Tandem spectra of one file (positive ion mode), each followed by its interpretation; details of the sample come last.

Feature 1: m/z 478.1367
DOMINANT, above 60% of base peak: 316.083 [C16H14NO6+]
MAJOR, 25-60%: 301.060
MINOR, 5-25%: 251.068 [C16H11O3+], 269.077, 300.047, 302.063, 317.086, 478.139 [C22H24NO11+ precursor]
TRACE, below 5%: 147.048, 177.057, 229.094, 316.027 [C11H10NO10+], 325.100, 476.182
Interpretation: Best ion formula, uncertain: C22H24NO11+. Estimated probability 0.58. Elutes at 1.9 min.

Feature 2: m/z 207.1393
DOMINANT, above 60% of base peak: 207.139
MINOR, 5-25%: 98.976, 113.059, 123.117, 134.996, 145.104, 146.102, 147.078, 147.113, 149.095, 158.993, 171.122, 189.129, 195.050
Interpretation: Composition C13H19O2+; not identified further. A better scan would help confirm this. Elutes at 1.9 min.

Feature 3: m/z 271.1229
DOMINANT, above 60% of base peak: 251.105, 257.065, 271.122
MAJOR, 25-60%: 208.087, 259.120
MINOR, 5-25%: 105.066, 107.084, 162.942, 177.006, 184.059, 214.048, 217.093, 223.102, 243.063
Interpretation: No annotation. Elutes at 4.4 min.

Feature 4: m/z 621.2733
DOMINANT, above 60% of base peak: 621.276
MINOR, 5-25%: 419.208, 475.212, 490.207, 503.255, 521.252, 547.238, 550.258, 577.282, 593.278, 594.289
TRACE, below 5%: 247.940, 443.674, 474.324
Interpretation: Neutral losses: CO to 593.278, CO2 to 577.282, C6H10O4 to 475.212. Elutes at 9.3 min.

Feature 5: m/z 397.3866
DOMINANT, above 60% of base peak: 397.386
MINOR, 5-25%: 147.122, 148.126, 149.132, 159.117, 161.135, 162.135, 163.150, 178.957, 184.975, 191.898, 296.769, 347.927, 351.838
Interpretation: Best ion formula, uncertain: C29H49+. A better scan would help confirm this. Elutes at 11.2 min.

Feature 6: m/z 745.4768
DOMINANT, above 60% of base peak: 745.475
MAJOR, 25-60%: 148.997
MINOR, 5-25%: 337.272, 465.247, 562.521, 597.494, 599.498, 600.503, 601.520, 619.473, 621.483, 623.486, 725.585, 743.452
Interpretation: Best ion formula, uncertain: C41H71NaO8P+. Another ion of the same compound would help confirm this. Elutes at 12.4 min.

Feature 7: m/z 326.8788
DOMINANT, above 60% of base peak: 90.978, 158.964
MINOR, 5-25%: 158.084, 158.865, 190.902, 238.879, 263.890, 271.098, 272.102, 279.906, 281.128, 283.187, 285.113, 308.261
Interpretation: Reads as inorganic or metal-containing ion. A better scan would help confirm this. Estimated probability 0.77. Elutes at 14.5 min.

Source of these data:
Organism or sample type: Citrus sinensis
MS platform: maXis 4G
Preparation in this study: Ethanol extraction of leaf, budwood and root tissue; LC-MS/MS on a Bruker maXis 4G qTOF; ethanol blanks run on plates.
Study design: Ethanol extracts of sweet orange (Citrus sinensis) trees from Florida orchards were profiled by LC-MS to study citrus greening (HLB). Trees classed as survivors, sick or non-survivors were sampled across groves, rootstocks and scions, in leaf, budwood and root tissue over two years.
Genotype: rootstock Swingle
Strain: Hamlin scion
Setting: orchard grove
Disease rating: 1.5
Material: Leaf
Extract: ethanol
Health: Survivor
Project: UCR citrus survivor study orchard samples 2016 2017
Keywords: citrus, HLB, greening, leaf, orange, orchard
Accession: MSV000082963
